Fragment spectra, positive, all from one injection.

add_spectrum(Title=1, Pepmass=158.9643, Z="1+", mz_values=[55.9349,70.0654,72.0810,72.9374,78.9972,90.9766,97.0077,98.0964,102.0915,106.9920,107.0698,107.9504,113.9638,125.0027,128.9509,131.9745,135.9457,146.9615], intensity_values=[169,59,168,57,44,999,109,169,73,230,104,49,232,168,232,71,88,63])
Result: Reads as inorganic or metal-containing ion. A better scan would help confirm this. (p = 0.78). It comes off at 5.0 min.

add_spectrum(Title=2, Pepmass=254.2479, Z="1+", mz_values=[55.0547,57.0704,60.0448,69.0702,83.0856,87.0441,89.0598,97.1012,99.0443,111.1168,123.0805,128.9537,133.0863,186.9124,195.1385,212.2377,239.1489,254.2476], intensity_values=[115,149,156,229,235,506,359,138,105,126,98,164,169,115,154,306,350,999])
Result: Ion formula probably C16H32NO+. The call may need more than this one scan. It comes off at 5.3 min.

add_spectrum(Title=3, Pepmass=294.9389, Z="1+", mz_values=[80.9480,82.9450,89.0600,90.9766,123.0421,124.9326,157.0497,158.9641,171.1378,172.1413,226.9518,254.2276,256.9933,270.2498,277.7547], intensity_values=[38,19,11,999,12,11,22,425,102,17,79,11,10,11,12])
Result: Reads as inorganic or metal-containing ion. (p = 0.80). It comes off at 5.3 min.

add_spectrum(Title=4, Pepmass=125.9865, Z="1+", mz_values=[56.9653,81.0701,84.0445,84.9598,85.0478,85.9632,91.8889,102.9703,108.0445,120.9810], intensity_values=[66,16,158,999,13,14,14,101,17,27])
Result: Probably not a sample metabolite as such: calcium adduct ion, CaC3H4NO2+. (p = 0.65). It comes off at 5.1 min.

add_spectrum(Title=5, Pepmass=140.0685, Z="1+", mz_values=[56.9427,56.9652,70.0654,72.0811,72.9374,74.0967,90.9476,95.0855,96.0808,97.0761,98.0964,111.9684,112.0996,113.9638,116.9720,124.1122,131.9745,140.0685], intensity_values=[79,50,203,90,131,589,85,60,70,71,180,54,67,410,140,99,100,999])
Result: Ion formula probably C5H11NNaO2+. The call may need more than this one scan. It comes off at 5.0 min.

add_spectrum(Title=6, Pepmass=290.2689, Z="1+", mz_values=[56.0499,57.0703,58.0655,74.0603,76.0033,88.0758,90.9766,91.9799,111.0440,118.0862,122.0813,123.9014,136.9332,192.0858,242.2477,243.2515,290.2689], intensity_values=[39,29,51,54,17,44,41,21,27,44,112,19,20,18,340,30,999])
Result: Ion C16H36NO3+, likely [M+H]+ of C16H35NO3; structure open. (p = 0.88). It comes off at 5.0 min.
Candidates for C16H35NO3 [M+H]+, with the chance of each: N,N-bis(2-hydroxyethyl)dodecan-1-amine oxide, CCCCCCCCCCCC[N+]([O-])(CCO)CCO 49%; not listed 51%
Assigned peaks: 56.0499 = C3H6N+; 57.0703 = C4H9+; 58.0655 = C3H8N+; 74.0603 = C3H8NO+; 88.0758 = C4H10NO+; 118.0862 = C5H12NO2+; 122.0813 = C4H12NO3+; 242.2477 = C15H32NO+ loss of CH4O2; 290.2689 = C16H36NO3+ (precursor)

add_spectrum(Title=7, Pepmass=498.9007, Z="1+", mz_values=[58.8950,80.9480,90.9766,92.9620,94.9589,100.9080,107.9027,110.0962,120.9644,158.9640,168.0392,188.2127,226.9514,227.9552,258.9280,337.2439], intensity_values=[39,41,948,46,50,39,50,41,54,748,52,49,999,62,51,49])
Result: Probably not a sample metabolite as such: salt cluster ion, C7H3O10F6Na6+. (p = 0.96). It comes off at 5.0 min.

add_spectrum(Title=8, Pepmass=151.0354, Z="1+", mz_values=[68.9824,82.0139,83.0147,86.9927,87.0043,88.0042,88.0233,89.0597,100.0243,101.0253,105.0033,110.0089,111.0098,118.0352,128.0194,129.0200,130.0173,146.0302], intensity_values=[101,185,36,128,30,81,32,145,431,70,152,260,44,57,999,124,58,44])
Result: Probably not a sample metabolite as such: magnesium adduct ion, MgC5H7N2O2+. (p = 0.79). It comes off at 5.1 min.

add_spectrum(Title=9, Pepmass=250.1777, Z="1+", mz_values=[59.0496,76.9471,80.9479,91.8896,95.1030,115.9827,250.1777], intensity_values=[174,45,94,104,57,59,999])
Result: Ion formula C13H25NNaO2+; adduct and structure open. Another ion of the same compound would help confirm this. It comes off at 5.0 min.

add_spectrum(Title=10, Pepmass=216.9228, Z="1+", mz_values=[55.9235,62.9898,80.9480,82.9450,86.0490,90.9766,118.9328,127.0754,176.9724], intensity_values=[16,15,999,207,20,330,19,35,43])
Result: Probably not a sample metabolite as such: salt cluster ion, C2O2ClF3Na3+. (p = 0.97). It comes off at 5.1 min.

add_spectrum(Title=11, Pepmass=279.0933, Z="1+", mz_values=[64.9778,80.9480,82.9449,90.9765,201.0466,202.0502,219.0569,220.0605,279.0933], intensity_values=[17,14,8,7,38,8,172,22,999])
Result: Ion formula probably C18H16OP+. It comes off at 5.2 min.

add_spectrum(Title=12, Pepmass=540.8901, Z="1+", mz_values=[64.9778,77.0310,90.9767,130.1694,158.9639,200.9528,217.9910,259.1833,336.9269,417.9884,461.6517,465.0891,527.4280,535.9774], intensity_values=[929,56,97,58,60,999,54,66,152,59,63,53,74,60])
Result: Reads as inorganic or metal-containing ion. (p = 0.80). It comes off at 5.1 min.

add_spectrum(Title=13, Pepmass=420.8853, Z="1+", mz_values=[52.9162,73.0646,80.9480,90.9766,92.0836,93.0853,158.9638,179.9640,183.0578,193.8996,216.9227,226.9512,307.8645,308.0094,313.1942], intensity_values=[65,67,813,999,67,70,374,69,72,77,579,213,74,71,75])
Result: Reads as inorganic or metal-containing ion. (p = 0.80). It comes off at 5.1 min.

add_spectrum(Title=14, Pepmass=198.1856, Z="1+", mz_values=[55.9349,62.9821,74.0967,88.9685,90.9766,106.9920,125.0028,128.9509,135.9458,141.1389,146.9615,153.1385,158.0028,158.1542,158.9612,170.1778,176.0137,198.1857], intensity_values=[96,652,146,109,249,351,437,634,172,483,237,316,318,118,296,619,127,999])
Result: Ion formula probably C12H24NO+. The call may need more than this one scan. Some main peaks are unassigned, so the spectrum may be mixed. It comes off at 5.1 min.

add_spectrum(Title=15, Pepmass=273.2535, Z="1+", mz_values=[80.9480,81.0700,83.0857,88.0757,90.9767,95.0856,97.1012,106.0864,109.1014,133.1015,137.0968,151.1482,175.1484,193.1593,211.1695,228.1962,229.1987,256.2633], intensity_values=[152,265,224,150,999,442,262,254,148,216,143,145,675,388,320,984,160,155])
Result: Mass differences fit C2H7N to 228.1962. By mass alone: 151.1482 C11H19+, 109.1014 C8H13+, 106.0864 C4H12NO2+, 97.1012 C7H13+, 95.0856 C7H11+, 88.0757 C4H10NO+, 83.0857 C6H11+, 81.0700 C6H9+. Formula: undetermined. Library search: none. It comes off at 5.3 min.

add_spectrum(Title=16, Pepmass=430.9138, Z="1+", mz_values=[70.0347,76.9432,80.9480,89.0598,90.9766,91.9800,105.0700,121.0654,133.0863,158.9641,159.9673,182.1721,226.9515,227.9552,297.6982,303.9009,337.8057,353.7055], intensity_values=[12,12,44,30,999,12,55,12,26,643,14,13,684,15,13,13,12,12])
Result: Probably not a sample metabolite as such: salt cluster ion, C6H6O12Na7+. (p = 0.84). It comes off at 5.2 min.

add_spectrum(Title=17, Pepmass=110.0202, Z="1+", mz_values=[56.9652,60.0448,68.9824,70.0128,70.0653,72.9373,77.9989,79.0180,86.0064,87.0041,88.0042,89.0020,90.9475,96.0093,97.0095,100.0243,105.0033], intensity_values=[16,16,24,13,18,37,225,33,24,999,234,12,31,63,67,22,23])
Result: Probably not a sample metabolite as such: magnesium adduct ion, MgC2H4N3O+. (p = 0.91). It comes off at 5.0 min.

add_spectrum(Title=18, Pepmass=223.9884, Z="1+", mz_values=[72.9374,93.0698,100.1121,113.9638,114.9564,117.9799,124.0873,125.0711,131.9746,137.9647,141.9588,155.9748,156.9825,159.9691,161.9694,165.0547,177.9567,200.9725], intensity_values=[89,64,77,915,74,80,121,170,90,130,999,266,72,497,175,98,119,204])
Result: Reads as inorganic or metal-containing ion. (p = 0.80). It comes off at 5.3 min.

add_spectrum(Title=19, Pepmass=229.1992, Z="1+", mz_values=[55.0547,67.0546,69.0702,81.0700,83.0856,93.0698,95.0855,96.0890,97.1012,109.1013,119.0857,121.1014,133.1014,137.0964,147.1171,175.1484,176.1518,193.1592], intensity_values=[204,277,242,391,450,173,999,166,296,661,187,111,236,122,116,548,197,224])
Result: Ion formula C13H26NO2+; adduct and structure open. What was isolated is the M+1 isotope of that ion. (p = 0.98). It comes off at 5.1 min.

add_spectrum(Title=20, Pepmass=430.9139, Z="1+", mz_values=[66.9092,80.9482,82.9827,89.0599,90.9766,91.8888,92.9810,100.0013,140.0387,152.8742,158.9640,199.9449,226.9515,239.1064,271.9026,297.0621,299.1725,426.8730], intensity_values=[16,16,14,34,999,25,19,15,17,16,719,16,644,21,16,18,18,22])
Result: Probably not a sample metabolite as such: salt cluster ion, C6H6O12Na7+. (p = 0.84). It comes off at 4.8 min.

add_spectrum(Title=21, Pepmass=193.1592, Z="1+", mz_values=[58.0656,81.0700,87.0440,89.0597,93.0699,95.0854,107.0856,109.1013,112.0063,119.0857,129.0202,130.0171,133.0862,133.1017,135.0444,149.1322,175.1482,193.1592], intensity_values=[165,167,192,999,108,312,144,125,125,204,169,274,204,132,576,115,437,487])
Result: Ion formula C13H21O+; adduct and structure open. A better scan would help confirm this. Some main peaks are unassigned, so the spectrum may be mixed. It comes off at 5.2 min.

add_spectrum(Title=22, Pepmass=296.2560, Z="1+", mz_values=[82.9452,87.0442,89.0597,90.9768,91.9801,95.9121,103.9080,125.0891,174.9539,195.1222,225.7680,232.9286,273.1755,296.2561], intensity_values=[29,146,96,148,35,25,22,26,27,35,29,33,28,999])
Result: Ion formula probably C16H35NNaO2+. Another ion of the same compound would help confirm this. It comes off at 4.9 min.

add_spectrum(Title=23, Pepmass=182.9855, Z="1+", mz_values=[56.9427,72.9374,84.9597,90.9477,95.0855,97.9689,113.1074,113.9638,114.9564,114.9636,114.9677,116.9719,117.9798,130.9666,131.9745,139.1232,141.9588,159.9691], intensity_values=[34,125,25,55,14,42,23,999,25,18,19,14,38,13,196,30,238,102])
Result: Reads as inorganic or metal-containing ion. (p = 0.80). It comes off at 5.2 min.

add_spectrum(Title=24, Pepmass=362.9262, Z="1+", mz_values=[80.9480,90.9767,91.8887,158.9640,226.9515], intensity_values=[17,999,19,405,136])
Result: Reads as inorganic or metal-containing ion. (p = 0.80). It comes off at 5.1 min.

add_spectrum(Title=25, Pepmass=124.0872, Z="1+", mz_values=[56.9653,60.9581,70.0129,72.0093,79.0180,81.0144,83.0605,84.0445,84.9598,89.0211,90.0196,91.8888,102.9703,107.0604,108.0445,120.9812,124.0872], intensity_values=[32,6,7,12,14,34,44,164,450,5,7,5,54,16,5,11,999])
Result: Ion formula probably C6H10N3+. The call may need more than this one scan. It comes off at 5.0 min.

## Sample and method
Mass spectrometer: Q Exactive
Study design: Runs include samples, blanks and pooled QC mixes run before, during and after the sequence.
Project: Laboratory UC Berkeley Metabolomics
